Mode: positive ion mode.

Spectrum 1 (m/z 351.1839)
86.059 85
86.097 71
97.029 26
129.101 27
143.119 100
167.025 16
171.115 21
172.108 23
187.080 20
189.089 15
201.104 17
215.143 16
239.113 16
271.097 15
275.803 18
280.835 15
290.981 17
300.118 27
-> Tentative composition C19H28ClN2O2+. This scan alone may not settle the call. RT 1.8 min.

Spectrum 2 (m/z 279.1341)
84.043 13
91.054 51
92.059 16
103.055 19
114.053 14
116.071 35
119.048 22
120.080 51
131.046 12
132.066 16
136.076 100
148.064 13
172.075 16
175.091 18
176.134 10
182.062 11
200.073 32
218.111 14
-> Likely formula C14H18N2O4 ([M+H]+, ion C14H19N2O4+). Likely class: Carboxylic acids and derivatives. Confidence 0.79. RT 1.8 min.

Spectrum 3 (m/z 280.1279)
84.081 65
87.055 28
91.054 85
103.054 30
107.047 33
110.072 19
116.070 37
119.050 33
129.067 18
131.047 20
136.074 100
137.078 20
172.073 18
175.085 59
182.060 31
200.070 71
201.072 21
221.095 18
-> Tentative composition C13H18N3O4+. This scan alone may not settle the call. Confidence 0.73. RT 1.8 min.

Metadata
Species: Gardnerella vaginalis
MS platform: maXis
Preparation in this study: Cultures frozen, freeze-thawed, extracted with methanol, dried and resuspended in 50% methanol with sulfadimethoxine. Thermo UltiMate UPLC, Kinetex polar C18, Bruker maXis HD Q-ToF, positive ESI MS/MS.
Sample: method: polar C18 reverse phase, positive ESI, maXis Q-ToF; medium: fecal culture medium with bile salts; strain: Gardnerella vaginalis JCP8151B; time: 72 h anaerobic incubation; material: bacterial culture; extract: methanol
Title: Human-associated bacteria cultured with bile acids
